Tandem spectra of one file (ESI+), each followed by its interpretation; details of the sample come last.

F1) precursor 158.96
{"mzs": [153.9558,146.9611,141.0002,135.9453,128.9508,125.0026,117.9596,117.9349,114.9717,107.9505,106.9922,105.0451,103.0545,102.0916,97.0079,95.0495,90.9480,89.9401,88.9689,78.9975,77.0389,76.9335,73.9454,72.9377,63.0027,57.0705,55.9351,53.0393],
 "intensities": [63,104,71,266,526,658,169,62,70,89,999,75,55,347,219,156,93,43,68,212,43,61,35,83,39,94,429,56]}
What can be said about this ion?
Probably not a sample metabolite as such: calcium adduct ion, CaC4H2NO2Na+. Retention time: 3.9 min.

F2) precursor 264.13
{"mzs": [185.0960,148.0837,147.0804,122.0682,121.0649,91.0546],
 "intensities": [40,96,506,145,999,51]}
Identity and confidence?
Formula: undetermined. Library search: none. Retention time: 3.9 min.

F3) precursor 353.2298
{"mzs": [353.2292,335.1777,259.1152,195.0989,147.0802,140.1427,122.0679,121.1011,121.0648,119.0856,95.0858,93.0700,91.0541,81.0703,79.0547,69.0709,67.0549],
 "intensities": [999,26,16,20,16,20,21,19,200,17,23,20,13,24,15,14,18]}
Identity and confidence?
Low-mass fragments fit 121.0648 C8H9O+, 95.0858 C7H11+, 93.0700 C7H9+, 81.0703 C6H9+, 67.0549 C5H7+. Formula: undetermined. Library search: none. Retention time: 3.9 min.

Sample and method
Sample origin: Euphorbiaceae
MS platform: Q-Exactive Plus
Preparation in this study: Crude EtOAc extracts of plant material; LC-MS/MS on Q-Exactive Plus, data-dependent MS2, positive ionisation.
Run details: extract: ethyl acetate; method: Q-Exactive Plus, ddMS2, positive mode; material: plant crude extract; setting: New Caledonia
Title: New Caledonian Euphorbiaceae part2
Accession: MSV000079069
